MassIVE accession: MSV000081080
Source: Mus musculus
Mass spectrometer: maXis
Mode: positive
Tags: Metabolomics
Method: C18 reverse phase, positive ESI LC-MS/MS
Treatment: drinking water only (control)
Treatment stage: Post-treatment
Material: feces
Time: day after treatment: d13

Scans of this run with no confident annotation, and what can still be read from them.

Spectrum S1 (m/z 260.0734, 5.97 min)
130.0668:12 159.0681:14[C10H9NO+•] 172.0741:11 174.0368:12[C10H8NS+ (loss of C4H6O2)] 175.0420:40 176.0436:13 200.0738:27 203.0416:40 204.0471:17 205.0322:12[C11H9O2S+ (loss of C3H5N)] 215.0417:12 216.0467:37[C12H10NOS+ (loss of C2H4O)] 217.0512:13 228.0498:26 230.0263:17[C12H8NO2S+ (loss of C2H6)] 245.0507:100[C13H11NO2S+•] 246.0539:12 247.0146:21
What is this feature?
Likely formula C14H13NO2S ([M+H]+, ion C14H14NO2S+). Confidence 0.81.

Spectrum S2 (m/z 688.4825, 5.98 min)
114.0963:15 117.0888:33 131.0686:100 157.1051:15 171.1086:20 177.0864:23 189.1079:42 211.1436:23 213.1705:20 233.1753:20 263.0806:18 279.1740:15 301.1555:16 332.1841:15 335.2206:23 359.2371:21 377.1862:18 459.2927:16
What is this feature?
Tentative composition C33H70NO13+. This ion alone may not settle the call. Some main peaks are unassigned, so the spectrum may be mixed.

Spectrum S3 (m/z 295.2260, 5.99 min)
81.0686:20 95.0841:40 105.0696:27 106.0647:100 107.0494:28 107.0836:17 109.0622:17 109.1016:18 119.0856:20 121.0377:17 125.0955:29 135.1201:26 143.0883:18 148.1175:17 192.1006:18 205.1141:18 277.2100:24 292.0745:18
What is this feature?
Tentative composition C18H31O3+. Some main peaks are unassigned, so the spectrum may be mixed.

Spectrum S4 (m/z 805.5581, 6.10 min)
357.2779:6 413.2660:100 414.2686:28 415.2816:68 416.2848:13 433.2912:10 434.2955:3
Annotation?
[M+Na]+ of C48H78O8; a weak lead is CC(CCC(=O)O)C1CCC2C3C(O)CC4CC(OC(=O)CCC(C)C5CCC6C7C(O)CC8CC(O)CCC8(C)C7CC(O)C56C)CCC4(C)C3CCC12C or something close to it. This ion alone may not settle the call. Confidence 0.51.

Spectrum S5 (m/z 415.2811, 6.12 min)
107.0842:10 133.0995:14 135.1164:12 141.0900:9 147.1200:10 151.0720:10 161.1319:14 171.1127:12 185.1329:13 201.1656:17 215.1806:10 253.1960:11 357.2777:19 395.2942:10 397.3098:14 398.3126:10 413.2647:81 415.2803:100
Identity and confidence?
Ion formula C24H40NaO4+; adduct and structure open.

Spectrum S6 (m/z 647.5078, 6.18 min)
95.0846:14[C7H11+] 107.0853:9[C8H11+] 109.1007:13[C8H13+] 125.0946:9 135.1173:14[C10H15+] 147.1166:14[C11H15+] 173.1350:9 181.1212:9[C11H17O2+] 261.2210:32[C18H29O+] 279.2313:100[C18H31O2+] 280.2333:29 297.2437:31[C18H33O3+] 298.2425:10 335.2199:23[C20H31O4+] 337.2380:9[C20H33O4+] 338.2344:9 357.2801:9 645.3996:9
Best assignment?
Tentative composition C36H71O9+. A better scan would help confirm this. Confidence 0.78.
Chance of each structure for C36H70O9 [M+H]+: O=C(O)CCCCCCCC(O)C(O)CCCCCCCCOC(=O)CCCCCCCC(O)C(O)CCCCCCCCO: 0.11 | other: 0.89

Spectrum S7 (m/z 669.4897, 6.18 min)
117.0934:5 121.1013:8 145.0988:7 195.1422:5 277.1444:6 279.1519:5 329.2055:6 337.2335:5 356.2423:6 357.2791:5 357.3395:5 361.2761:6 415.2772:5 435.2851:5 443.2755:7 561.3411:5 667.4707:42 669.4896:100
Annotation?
Tentative composition C36H70NaO9+. This ion alone may not settle the call.

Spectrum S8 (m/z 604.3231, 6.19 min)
116.0700:3 147.1115:2 163.1474:2 199.1771:2 214.0479:100[C10H9NNaO3+] 215.0501:9 355.2609:3 357.2753:4 402.2711:2 410.2545:2 413.2645:41[C24H38NaO4+ (loss of C10H9NO3)] 414.2686:17 415.2751:5 429.2293:4 431.2790:7[C26H39O5+ (loss of C8H8NNaO2)] 604.3232:52[C34H47NNaO7+ (precursor)]
Annotation?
Tentative composition C34H47NNaO7+. Confidence 0.64.
Chance of each structure for C34H47NO7 [M+Na]+: CC(CCC(=O)O)C1CCC2C3C(O)CC4CC(OC(=O)CC5C(=O)Nc6ccccc65)CCC4(C)C3CC(O)C12C (in silico): 0.23 | other: 0.77

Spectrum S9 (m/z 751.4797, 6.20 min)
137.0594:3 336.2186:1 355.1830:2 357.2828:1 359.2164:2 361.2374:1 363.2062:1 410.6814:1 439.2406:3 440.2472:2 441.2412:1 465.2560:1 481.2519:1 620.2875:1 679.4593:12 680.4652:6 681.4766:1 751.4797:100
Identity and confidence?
Tentative composition C36H72NaO14+. This ion alone may not settle the call.

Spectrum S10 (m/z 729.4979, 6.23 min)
103.0754:23[C5H11O2+] 117.0910:22[C6H13O2+] 131.0694:100[C6H11O3+] 132.0694:7 175.1336:10[C9H19O3+] 189.1153:8 233.1776:10 277.2211:9 315.2319:6[C21H31O2+] 333.2023:6 335.2197:57[C20H31O4+] 336.2229:22 337.2306:44 338.2372:13 339.2483:41 340.2507:23 355.2589:8 414.2640:9
Which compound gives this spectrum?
Tentative composition C36H73O14+. A better scan would help confirm this. Confidence 0.78.
Chance of each structure for C36H72O14 [M+H]+: CC(O)COC(C)COC(C)COC(C)COC(C)COC(C)COC(C)COC(C)COC(C)COC(C)COC(C)COCCC(=O)O: 0.15 | other: 0.85

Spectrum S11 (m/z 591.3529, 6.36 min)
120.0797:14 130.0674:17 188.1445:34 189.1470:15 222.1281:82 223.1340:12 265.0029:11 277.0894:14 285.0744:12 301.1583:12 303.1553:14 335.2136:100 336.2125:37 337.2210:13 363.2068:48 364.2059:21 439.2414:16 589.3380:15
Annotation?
Low-mass fragments fit 120.0797 C8H10N+.

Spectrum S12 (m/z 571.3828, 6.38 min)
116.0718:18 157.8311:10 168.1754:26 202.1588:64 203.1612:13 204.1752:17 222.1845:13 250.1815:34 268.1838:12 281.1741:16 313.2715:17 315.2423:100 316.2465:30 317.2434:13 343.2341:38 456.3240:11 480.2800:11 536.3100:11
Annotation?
Low-mass fragments fit 168.1754 C11H22N+.

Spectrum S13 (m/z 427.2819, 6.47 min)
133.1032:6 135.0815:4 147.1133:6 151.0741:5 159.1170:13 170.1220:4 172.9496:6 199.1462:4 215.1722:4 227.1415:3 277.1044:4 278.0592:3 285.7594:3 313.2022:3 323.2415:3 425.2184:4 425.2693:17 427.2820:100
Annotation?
Ion formula C25H40NaO4+; adduct and structure open. This ion alone may not settle the call.

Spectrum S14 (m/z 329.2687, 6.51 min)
81.0689:32[C6H9+] 91.0532:29[C7H7+] 93.0688:19 95.0853:100[C7H11+] 97.0675:19 107.0848:43[C8H11+] 109.1014:32[C8H13+] 119.0844:18 121.1006:38[C9H13+] 123.1174:17[C9H15+] 131.0863:19[C10H11+ (loss of C9H26O4)] 133.1006:18[C10H13+ (loss of C9H24O4)] 135.1181:19 159.1151:22 243.2126:17 261.2224:21[C18H29O+ (loss of CH8O3)] 279.2303:19[C18H31O2+ (loss of CH6O2)] 312.3225:21
What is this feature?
Ion formula C19H37O4+; adduct and structure open. A better scan would help confirm this. Confidence 0.90.

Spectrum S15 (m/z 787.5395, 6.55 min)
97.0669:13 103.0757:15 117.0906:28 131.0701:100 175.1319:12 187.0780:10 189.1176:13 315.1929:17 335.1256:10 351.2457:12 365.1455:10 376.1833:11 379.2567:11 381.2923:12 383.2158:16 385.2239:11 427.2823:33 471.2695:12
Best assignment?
Low-mass fragments fit 103.0757 C5H11O2+.

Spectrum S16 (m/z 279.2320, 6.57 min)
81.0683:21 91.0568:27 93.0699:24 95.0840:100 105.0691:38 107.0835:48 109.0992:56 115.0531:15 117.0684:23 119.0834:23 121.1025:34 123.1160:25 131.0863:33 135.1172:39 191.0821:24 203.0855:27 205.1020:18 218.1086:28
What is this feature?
Ion formula C18H31O2+; adduct and structure open. Some main peaks are unassigned, so the spectrum may be mixed.

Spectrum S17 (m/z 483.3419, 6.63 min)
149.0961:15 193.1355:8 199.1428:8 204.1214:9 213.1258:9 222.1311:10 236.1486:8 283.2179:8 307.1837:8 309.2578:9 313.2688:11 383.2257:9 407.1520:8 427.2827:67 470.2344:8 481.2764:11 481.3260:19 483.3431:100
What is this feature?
Tentative composition C29H48NaO4+. A better scan would help confirm this.

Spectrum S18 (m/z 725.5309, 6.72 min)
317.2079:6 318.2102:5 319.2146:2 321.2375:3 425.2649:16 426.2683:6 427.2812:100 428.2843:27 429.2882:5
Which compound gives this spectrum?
Formula candidates: C40H73N2O9+ (88% of fragment height).

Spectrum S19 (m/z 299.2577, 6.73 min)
81.0702:26[C6H9+] 91.0541:48[C7H7+] 93.0703:58[C7H9+] 95.0845:100[C7H11+] 97.1006:51[C7H13+] 105.0683:51 107.0860:33[C8H11+ (loss of C10H24O3)] 109.0994:45 115.0722:23 119.0847:33[C9H11+ (loss of C9H24O3)] 121.1010:32[C9H13+ (loss of C9H22O3)] 122.1035:22 131.0845:23[C10H11+ (loss of C8H24O3)] 133.1008:47[C10H13+ (loss of C8H22O3)] 135.1161:33[C10H15+ (loss of C8H20O3)] 147.1167:47[C11H15+ (loss of C7H20O3)] 149.1309:23 175.1463:23
Annotation?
Tentative composition C18H35O3+. Confidence 0.85.

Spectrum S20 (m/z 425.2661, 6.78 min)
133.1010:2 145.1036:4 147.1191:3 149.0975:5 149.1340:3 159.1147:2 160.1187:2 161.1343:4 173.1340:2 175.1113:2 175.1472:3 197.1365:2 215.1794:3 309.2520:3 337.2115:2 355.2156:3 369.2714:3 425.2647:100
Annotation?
Tentative composition C25H38NaO4+. A better scan would help confirm this.

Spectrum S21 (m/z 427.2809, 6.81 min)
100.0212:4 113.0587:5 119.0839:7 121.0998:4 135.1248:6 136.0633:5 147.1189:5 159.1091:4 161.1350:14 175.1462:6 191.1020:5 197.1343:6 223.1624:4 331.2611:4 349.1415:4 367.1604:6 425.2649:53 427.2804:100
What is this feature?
Ion formula C25H40NaO4+; adduct and structure open. This ion alone may not settle the call.

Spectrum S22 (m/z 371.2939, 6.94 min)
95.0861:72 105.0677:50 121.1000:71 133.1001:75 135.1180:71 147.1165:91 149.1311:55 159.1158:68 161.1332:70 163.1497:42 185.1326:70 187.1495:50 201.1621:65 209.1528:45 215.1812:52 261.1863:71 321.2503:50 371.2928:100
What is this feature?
Ion formula C25H39O2+; adduct and structure open. A better scan would help confirm this.

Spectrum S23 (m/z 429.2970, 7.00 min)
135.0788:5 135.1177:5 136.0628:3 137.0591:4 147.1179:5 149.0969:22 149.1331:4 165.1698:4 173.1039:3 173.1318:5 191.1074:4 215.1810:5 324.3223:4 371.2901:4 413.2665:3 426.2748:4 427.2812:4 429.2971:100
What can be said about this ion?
Tentative composition C27H41O4+. A better scan would help confirm this.

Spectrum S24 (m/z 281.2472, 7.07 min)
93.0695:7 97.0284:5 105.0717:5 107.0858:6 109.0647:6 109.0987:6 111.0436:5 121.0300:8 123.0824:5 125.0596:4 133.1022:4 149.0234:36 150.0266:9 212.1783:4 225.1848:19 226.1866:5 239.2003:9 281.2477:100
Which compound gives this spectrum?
Tentative composition C18H33O2+.

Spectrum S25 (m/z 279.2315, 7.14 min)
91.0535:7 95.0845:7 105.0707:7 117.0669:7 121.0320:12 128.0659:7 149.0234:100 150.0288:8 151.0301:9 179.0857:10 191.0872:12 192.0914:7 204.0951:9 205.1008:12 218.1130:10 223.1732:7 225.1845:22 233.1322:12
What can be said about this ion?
Tentative composition C18H31O2+. Some main peaks are unassigned, so the spectrum may be mixed.
